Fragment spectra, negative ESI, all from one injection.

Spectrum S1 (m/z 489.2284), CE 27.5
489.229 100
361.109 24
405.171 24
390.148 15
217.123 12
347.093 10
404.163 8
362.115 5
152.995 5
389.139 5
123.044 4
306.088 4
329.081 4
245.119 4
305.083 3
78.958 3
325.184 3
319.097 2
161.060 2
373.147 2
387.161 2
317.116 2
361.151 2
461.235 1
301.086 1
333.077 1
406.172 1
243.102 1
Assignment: Best ion formula, uncertain: C30H33O6-. Estimated probability 0.82.
Fragment ions: 217.123 = C14H17O2-; 243.102 = C15H15O3-; 245.119 = C15H17O3-; 319.097 = C20H15O4-; 333.077 = C20H13O5-; 347.093 = C21H15O5-; 361.109 = C22H17O5-; 362.115 = C22H18O5-•; 387.161 = C25H23O4-; 389.139 = C24H21O5-; 390.148 = C24H22O5-•; 404.163 = C25H24O5-•; 405.171 = C25H25O5-; 461.235 = C29H33O5-; 489.229 = C30H33O6- (precursor)

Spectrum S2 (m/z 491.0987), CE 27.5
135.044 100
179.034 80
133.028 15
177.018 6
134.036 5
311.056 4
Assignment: Formula: undetermined. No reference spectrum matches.

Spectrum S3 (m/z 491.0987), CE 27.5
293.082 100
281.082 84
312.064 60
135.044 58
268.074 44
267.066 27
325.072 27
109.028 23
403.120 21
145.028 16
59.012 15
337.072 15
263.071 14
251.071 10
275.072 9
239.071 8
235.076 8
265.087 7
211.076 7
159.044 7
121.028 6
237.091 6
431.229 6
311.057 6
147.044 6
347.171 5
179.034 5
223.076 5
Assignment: Best ion formula, uncertain: C26H19O10-. Estimated probability 0.88.
Fragment ions: 211.076 = C14H11O2-; 223.076 = C15H11O2-; 235.076 = C16H11O2-; 239.071 = C15H11O3-; 251.071 = C16H11O3-; 263.071 = C17H11O3-; 265.087 = C17H13O3-; 267.066 = C16H11O4-; 268.074 = C16H12O4-•; 275.072 = C18H11O3-; 281.082 = C17H13O4-; 293.082 = C18H13O4-; 311.057 = C17H11O6-; 312.064 = C17H12O6-•; 325.072 = C18H13O6-; 337.072 = C19H13O6-; 403.120 = C24H19O6-

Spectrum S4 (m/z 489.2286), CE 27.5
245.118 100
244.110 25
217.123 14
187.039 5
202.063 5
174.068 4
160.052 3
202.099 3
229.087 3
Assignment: Best ion formula, uncertain: C30H33O6-. Estimated probability 0.81.
Fragment ions: 187.039 = C11H7O3-; 217.123 = C14H17O2-; 244.110 = C15H16O3-•; 245.118 = C15H17O3-

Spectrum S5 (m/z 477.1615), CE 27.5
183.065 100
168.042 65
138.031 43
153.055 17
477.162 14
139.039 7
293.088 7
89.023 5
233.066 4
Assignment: By mass alone: 168.042 C6H6N3O3-, 138.031 C5H4N3O2-. Tentative formulas, best first: C15H26N8O8P- (score 0.09, explains 100%). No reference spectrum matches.

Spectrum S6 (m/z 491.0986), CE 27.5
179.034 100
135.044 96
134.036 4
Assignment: Formula: undetermined. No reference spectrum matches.

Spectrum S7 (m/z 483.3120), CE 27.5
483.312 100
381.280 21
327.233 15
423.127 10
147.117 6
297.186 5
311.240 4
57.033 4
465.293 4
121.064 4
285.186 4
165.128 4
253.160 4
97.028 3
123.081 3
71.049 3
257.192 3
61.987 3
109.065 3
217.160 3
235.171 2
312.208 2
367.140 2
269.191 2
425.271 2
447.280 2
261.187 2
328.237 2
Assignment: Best ion formula, uncertain: C30H43O5-. Estimated probability 0.83.
Fragment ions: 165.128 = C11H17O-; 217.160 = C15H21O-; 235.171 = C15H23O2-; 253.160 = C18H21O-; 257.192 = C18H25O-; 261.187 = C17H25O2-; 269.191 = C19H25O-; 285.186 = C19H25O2-; 297.186 = C20H25O2-; 327.233 = C22H31O2-; 381.280 = C26H37O2-; 425.271 = C27H37O4-; 483.312 = C30H43O5- (precursor)

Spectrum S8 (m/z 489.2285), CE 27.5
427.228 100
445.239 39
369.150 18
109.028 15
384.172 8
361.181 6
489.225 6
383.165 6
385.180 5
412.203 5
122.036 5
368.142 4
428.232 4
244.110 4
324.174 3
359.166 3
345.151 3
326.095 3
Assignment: Best ion formula, uncertain: C30H33O6-. Estimated probability 0.83.
Fragment ions: 361.181 = C24H25O3-; 369.150 = C25H21O3-; 383.165 = C26H23O3-; 385.180 = C26H25O3-; 427.228 = C29H31O3-; 445.239 = C29H33O4-; 489.225 = C30H33O6- (precursor)

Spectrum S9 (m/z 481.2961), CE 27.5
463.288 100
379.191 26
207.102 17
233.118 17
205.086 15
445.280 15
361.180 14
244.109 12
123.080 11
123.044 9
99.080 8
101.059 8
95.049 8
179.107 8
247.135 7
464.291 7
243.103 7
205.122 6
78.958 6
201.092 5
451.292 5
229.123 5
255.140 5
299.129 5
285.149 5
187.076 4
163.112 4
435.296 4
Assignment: The ion is C30H41O5-.

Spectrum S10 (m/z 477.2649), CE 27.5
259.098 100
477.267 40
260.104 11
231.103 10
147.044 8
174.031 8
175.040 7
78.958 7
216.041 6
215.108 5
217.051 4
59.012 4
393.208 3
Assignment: Best ion formula, uncertain: C30H37O5-. Estimated probability 0.69.
Fragment ions: 175.040 = C10H7O3-; 215.108 = C14H15O2-; 217.051 = C12H9O4-; 231.103 = C14H15O3-; 259.098 = C15H15O4-; 477.267 = C30H37O5- (precursor)

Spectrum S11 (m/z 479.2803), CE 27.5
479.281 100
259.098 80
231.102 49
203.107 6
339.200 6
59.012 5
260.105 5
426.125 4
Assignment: Best ion formula, uncertain: C30H39O5-. Estimated probability 0.74.
Fragment ions: 231.102 = C14H15O3-; 259.098 = C15H15O4-; 479.281 = C30H39O5- (precursor)

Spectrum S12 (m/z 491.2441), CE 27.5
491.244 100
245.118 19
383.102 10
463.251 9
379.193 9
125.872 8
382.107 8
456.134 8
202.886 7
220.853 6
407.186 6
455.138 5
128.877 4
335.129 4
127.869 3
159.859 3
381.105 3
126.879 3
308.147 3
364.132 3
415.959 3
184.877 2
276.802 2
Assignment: Best ion formula, uncertain: C30H35O6-.

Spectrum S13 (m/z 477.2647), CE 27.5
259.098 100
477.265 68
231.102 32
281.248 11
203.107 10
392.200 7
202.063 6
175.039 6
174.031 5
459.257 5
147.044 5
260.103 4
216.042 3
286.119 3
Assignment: Likely formula C30H38O5 ([M-H]-, ion C30H37O5-). Estimated probability 0.74.
Fragment ions: 175.039 = C10H7O3-; 203.107 = C13H15O2-; 231.102 = C14H15O3-; 259.098 = C15H15O4-; 477.265 = C30H37O5- (precursor)

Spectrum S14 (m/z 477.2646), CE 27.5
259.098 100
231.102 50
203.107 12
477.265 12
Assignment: Likely formula C30H38O5 ([M-H]-, ion C30H37O5-). Estimated probability 0.78.
Fragment ions: 203.107 = C13H15O2-; 231.102 = C14H15O3-; 259.098 = C15H15O4-; 477.265 = C30H37O5- (precursor)

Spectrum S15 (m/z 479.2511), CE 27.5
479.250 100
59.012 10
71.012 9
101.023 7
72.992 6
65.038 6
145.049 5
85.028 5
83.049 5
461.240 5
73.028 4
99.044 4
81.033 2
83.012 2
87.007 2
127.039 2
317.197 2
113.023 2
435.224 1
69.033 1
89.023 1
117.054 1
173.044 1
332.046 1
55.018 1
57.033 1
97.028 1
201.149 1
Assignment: Likely formula C22H40O11 ([M-H]-, ion C22H39O11-).

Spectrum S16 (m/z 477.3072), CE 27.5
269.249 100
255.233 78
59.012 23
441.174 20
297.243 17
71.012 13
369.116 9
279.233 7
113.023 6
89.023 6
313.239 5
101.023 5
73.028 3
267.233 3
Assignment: Best ion formula, uncertain: C24H45O9-. Estimated probability 0.82.
Fragment ions: 255.233 = C16H31O2-; 269.249 = C17H33O2-; 279.233 = C18H31O2-; 297.243 = C18H33O3-; 313.239 = C18H33O4-

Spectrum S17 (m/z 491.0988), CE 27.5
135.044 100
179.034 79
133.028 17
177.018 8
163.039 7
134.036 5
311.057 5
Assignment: Formula: undetermined. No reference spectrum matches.

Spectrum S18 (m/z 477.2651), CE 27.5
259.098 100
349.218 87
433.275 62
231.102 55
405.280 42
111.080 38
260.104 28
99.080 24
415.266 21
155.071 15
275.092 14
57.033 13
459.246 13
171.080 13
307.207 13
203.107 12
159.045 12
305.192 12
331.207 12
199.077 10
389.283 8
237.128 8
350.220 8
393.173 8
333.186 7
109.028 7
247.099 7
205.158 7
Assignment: Mass differences fit CO2 to 433.275, C6H10O4 to 331.207. Formula: undetermined. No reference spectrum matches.

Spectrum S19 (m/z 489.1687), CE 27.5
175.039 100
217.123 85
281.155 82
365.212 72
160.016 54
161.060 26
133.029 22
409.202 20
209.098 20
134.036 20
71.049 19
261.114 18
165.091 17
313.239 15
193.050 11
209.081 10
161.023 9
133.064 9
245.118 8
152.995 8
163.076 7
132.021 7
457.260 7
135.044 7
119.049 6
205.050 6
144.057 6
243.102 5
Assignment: Mass differences fit HPO3 to 409.202. By mass alone: 144.057 C8H6N3-. Formula: undetermined. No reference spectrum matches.

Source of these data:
Species named by the depositors: Ginkgo biloba
Acquired on: Q Exactive
Data set: Reference metabolome of Ginkgo biloba, several tissues, redundant spectra removed
